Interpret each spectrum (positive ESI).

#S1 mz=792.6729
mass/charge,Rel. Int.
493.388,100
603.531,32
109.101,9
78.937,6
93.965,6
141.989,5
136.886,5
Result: Tentatively the lipid HexCer 42:2;O2 (C48H91NO8, [M+H-H2O]+). A better scan would help confirm this.
Fragment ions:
- 109.101 C8H13+
- 493.388 C30H53O5+

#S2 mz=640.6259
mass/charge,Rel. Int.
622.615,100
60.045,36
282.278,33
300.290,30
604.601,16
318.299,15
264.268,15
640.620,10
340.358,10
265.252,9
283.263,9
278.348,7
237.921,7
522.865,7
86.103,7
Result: Probably Cer 40:0;O3, C40H81NO4, as [M+H]+.
Fragment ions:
- 60.045 C2H6NO+
- 264.268 C18H34N+
- 265.252 C18H33O+
- 282.278 C18H36NO+
- 283.263 C18H35O2+
- 300.290 C18H38NO2+
- 340.358 C22H46NO+
- 604.601 C40H78NO2+ loss of 2 H2O
- 622.615 C40H80NO3+ loss of H2O
- 640.620 precursor

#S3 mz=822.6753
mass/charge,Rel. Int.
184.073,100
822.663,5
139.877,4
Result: Tentatively the lipid PE O-44:3 (C49H94NO7P, [M+H-H2O]+).
Fragment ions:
- 184.073 C5H15NO4P+

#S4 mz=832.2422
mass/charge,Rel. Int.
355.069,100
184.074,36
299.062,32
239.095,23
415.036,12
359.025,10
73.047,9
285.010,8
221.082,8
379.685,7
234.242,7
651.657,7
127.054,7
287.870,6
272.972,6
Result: Likely siloxane background ion.

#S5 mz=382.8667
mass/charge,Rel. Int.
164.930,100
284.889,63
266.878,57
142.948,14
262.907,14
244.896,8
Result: Likely inorganic or metal-containing ion.

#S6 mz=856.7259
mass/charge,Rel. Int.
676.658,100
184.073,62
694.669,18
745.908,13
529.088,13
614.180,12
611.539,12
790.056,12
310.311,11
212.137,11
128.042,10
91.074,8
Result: Best ion formula, uncertain: C49H99N3O6P+. Another ion of the same compound would help confirm this.
Fragment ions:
- 184.073 C5H15NO4P+
- 310.311 C20H40NO+
- 676.658 C44H86NO3+

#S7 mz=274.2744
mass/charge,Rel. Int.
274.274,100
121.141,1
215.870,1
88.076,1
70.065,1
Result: Composition C16H36NO2+; not identified further.

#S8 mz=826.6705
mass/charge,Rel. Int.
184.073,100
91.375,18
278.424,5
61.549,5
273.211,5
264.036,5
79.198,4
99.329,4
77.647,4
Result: Probably PC O-40:3, C48H92NO7P, as [M+H]+.
Fragment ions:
- 184.073 C5H15NO4P+

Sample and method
Species: Homo sapiens
Instrument: Thermo Q Exactive Orbitrap
Preparation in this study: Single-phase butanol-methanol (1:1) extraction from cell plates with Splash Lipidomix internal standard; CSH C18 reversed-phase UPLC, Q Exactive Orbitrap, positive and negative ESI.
Run details: material: LNCaP AI cells; strain: LNCaP AI; method: positive polarity, reversed-phase C18; extract: butanol-methanol (1:1); chromatography: Reversed phase; Acquity CSH C18 (100 x 2.1mm, 1.7um)
Title: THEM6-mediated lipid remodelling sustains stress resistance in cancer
